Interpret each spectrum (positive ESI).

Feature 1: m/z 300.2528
m/z 52.069: 331
m/z 57.071: 1350 [C4H9+]
m/z 71.086: 732 [C5H11+]
m/z 85.102: 547 [C6H13+]
m/z 90.055: 10000 [C3H8NO2+]
m/z 300.256: 605 [C17H34NO3+ precursor]
Likely formula C17H33NO3 ([M+H]+, ion C17H34NO3+). Likely class: Carboxylic acids and derivatives. Estimated probability 0.86. RT = 36.6 min.
Structure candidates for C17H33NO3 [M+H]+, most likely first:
  0.22 2-[methyl(tetradecanoyl)amino]acetic acid, CCCCCCCCCCCCCC(=O)N(C)CC(=O)O
  0.78 not listed

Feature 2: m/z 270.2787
m/z 57.071: 2025 [C4H9+]
m/z 76.962: 668
m/z 102.092: 1324 [C5H12NO+ (loss of C12H24)]
m/z 109.016: 554
m/z 158.154: 3997 [C9H20NO+ (loss of C8H16)]
m/z 270.279: 10000 [C17H36NO+ precursor]
Likely formula C17H35NO ([M+H]+, ion C17H36NO+). Estimated probability 0.87. RT = 37.4 min.
Structure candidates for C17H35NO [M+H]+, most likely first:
  0.12 7-methyl-N-octyloctanamide, CCCCCCCCNC(=O)CCCCCC(C)C
  0.08 N-octylnonanamide, CCCCCCCCNC(=O)CCCCCCCC
  0.06 Capsi-amide, CC(=O)NCCCCCCCCCCCCC(C)C
  0.04 N-Methyl hexadecanamide, CCCCCCCCCCCCCCCC(=O)NC
  0.03 N-dodecylpentanamide, CCCCCCCCCCCCNC(=O)CCCC
  0.67 not listed

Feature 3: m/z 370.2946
m/z 57.071: 3398 [C4H9+]
m/z 71.086: 6411 [C5H11+]
m/z 85.102: 3401 [C6H13+]
m/z 89.060: 3586
m/z 91.055: 420 [C7H7+]
m/z 93.070: 1924 [C7H9+]
m/z 95.049: 509 [C6H7O+]
m/z 96.871: 338
m/z 121.065: 9575 [C8H9O+]
m/z 133.086: 1527
m/z 139.075: 566 [C8H11O2+]
m/z 147.080: 456 [C10H11O+]
m/z 165.091: 5161 [C10H13O2+]
m/z 209.117: 519
m/z 227.127: 10000
m/z 353.270: 301
Likely formula C21H36O4 ([M+NH4]+, ion C21H40NO4+). Likely class: Phenol ethers. Estimated probability 0.96. RT = 36.8 min.
Structure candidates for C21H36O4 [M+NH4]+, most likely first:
  0.29 CCCCCCC(C)(C)c1ccc(OCCOCCOCCO)cc1
  0.71 not listed

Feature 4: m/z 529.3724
m/z 57.071: 2893 [C4H9+]
m/z 70.940: 587
m/z 71.086: 4688 [C5H11+]
m/z 85.102: 2795 [C6H13+]
m/z 87.045: 969 [C4H7O2+]
m/z 89.060: 10000
m/z 93.070: 894 [C7H9+]
m/z 121.065: 5483 [C8H9O+]
m/z 127.161: 700
m/z 133.086: 3206
m/z 147.080: 1487 [C10H11O+]
m/z 149.096: 1503 [C10H13O+]
m/z 165.091: 1741 [C10H13O2+]
m/z 177.113: 1241
m/z 225.071: 714
m/z 247.205: 3118 [C17H27O+]
m/z 263.762: 670
m/z 403.232: 934
m/z 529.374: 795 [C29H53O8+ precursor]
[M+H]+ of C29H52O8; a weak lead is CCCCCCCCCc1ccc(OCCOCCOCCOCCOCCOCCOCCO)cc1 or something close to it. Likely class: Phenol ethers. Estimated probability 0.53. RT = 36.4 min.
Structure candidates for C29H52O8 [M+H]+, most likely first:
  0.43 CCCCCCCCCc1ccc(OCCOCCOCCOCCOCCOCCOCCO)cc1
  0.05 CCCCCCC(C)(C)c1ccc(OCCOCCOCCOCCOCCOCCOCCO)cc1
  0.03 CCCCCCCCCc1ccccc1OCCOCCOCCOCCOCCOCCOCCO
  0.49 not listed

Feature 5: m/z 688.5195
m/z 57.071: 2908 [C4H9+]
m/z 63.084: 555
m/z 71.086: 2681 [C5H11+]
m/z 73.066: 1470 [C4H9O+]
m/z 85.102: 1360 [C6H13+]
m/z 86.045: 652
m/z 87.045: 1387 [C4H7O2+]
m/z 89.060: 10000 [C4H9O2+]
m/z 92.010: 677
m/z 117.092: 1022 [C6H13O2+]
m/z 131.008: 617
m/z 133.086: 2788 [C6H13O3+]
m/z 234.944: 644
m/z 304.799: 619
m/z 336.228: 704
m/z 681.739: 787
[M+NH4]+ of C34H70O12; a weak lead is CCCCCCCCCCCCOCCOCCOCCOCCOCCOCCOCCOCCOCCOCCOCCO or something close to it. Likely class: Organooxygen compounds. Estimated probability 0.56. RT = 37.5 min.
Structure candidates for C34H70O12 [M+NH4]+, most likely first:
  0.56 CCCCCCCCCCCCOCCOCCOCCOCCOCCOCCOCCOCCOCCOCCOCCO
  0.44 not listed

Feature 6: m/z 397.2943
m/z 57.071: 2578 [C4H9+]
m/z 71.086: 5684 [C5H11+]
m/z 85.102: 2372 [C6H13+]
m/z 86.096: 562
m/z 89.060: 4780
m/z 91.055: 920 [C7H7+]
m/z 92.012: 422
m/z 93.070: 2396 [C7H9+]
m/z 95.050: 639 [C6H7O+]
m/z 121.065: 10000 [C8H9O+]
m/z 133.086: 1508
m/z 135.081: 556 [C9H11O+]
m/z 147.080: 595 [C10H11O+]
m/z 165.091: 2454 [C10H13O2+]
m/z 177.111: 412
m/z 209.118: 396
m/z 260.749: 343
m/z 262.093: 343
m/z 271.154: 6587
m/z 292.330: 318
m/z 397.293: 566 [C23H41O5+ precursor]
[M+H]+ of C23H40O5; a weak lead is nonoxynol 4, CCCCCCCCCc1ccc(OCCOCCOCCOCCO)cc1 or something close to it. Estimated probability 0.51. RT = 36.8 min.
Structure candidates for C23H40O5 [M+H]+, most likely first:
  0.08 CCCCCCC(C)(C)c1ccc(OCCOCCOCCOCCO)cc1
  0.07 nonoxynol 4, CCCCCCCCCc1ccc(OCCOCCOCCOCCO)cc1
  0.85 not listed

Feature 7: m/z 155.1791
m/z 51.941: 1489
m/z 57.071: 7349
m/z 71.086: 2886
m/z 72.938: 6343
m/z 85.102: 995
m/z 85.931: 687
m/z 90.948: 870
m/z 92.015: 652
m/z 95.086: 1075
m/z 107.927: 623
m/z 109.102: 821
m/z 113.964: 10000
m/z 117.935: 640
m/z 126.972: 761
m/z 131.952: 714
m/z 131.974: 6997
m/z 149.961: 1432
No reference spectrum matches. No formula scored well. Low-mass fragments fit 85.102 C6H13+. RT = 36.5 min

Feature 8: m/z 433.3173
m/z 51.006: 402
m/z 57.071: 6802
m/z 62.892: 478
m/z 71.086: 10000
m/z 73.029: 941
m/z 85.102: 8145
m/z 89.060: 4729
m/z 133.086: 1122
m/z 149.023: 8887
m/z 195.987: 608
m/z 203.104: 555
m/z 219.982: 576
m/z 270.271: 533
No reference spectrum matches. No formula scored well. Low-mass fragments fit 133.086 C6H13O3+, 89.060 C4H9O2+, 85.102 C6H13+, 73.029 C3H5O2+. RT = 37.1 min

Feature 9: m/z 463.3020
m/z 57.071: 3904 [C4H9+]
m/z 58.074: 1250
m/z 71.086: 3069 [C5H11+]
m/z 72.090: 777
m/z 85.102: 3118 [C6H13+]
m/z 86.105: 1335
m/z 95.066: 476
m/z 127.036: 658 [C4H8NaO3+]
m/z 149.023: 1742 [C8H5O3+]
m/z 150.027: 1256
m/z 151.028: 637
m/z 249.073: 521
m/z 440.152: 712
m/z 463.302: 10000 [C25H44NaO6+ precursor]
[M+Na]+ of C25H44O6; a weak lead is CCCCCCC(C)(C)c1ccc(OCCOCCOCCOCCOCCO)cc1 or something close to it. Likely class: Benzene and substituted derivatives. Another ion of the same compound would help confirm this. Estimated probability 0.52. RT = 36.5 min

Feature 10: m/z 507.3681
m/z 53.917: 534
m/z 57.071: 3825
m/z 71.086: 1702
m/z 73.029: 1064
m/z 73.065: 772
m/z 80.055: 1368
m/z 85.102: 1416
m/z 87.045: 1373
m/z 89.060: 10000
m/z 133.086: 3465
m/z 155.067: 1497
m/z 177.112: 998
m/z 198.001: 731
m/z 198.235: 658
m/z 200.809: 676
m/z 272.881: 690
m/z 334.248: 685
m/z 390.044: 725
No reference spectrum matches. No formula scored well. Low-mass fragments fit 89.060 C4H9O2+, 87.045 C4H7O2+. RT = 36.7 min

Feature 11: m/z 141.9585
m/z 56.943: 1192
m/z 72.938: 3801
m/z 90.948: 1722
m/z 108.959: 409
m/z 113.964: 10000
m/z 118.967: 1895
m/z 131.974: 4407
Likely inorganic or metal-containing ion. Estimated probability 0.80. RT = 37.0 min

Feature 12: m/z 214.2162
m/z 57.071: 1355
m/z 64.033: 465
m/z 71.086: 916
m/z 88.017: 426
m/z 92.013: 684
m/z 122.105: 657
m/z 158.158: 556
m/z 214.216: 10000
Best ion formula, uncertain: C13H28NO+. RT = 36.6 min

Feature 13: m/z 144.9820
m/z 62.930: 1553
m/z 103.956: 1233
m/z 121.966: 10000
Likely inorganic or metal-containing ion. Estimated probability 0.80. RT = 36.9 min

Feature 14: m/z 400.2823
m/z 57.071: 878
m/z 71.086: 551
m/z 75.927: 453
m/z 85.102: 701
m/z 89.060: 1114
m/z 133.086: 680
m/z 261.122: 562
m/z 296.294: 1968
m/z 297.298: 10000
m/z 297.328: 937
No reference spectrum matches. No formula scored well. Low-mass fragments fit 133.086 C6H13O3+, 89.060 C4H9O2+, 85.102 C6H13+. RT = 37.3 min

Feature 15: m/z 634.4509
m/z 57.071: 2581 [C4H9+]
m/z 71.086: 4399 [C5H11+]
m/z 85.102: 2196 [C6H13+]
m/z 87.044: 1644 [C4H7O2+]
m/z 89.060: 10000 [C4H9O2+]
m/z 90.950: 627
m/z 103.958: 618
m/z 119.049: 763 [C8H7O+]
m/z 121.065: 2406 [C8H9O+]
m/z 133.086: 3716 [C6H13O3+]
m/z 147.080: 1257 [C10H11O+]
m/z 165.092: 742 [C10H13O2+]
m/z 193.930: 665
m/z 247.206: 1398 [C17H27O+]
m/z 291.231: 1989
m/z 291.288: 762
m/z 382.045: 714
m/z 469.085: 726
m/z 634.446: 1422
Tentatively Nonoxynol-9, CCCCCCCCCc1ccc(OCCOCCOCCOCCOCCOCCOCCOCCOCCO)cc1 (C33H60O10, [M+NH4]+). Estimated probability 0.52. RT = 36.3 min.
Structure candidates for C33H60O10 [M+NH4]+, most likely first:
  0.52 Nonoxynol-9, CCCCCCCCCc1ccc(OCCOCCOCCOCCOCCOCCOCCOCCOCCO)cc1
  0.08 CCCCCCC(C)(C)c1ccc(OCCOCCOCCOCCOCCOCCOCCOCCOCCO)cc1
  0.06 CCC(C)CC(C)(CC)c1ccc(OCCOCCOCCOCCOCCOCCOCCOCCOCCO)cc1
  0.06 CCC(C)CCC(CC)c1ccc(OCCOCCOCCOCCOCCOCCOCCOCCOCCO)cc1
  0.28 not listed

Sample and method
Acquired on: Q Exactive
Sample: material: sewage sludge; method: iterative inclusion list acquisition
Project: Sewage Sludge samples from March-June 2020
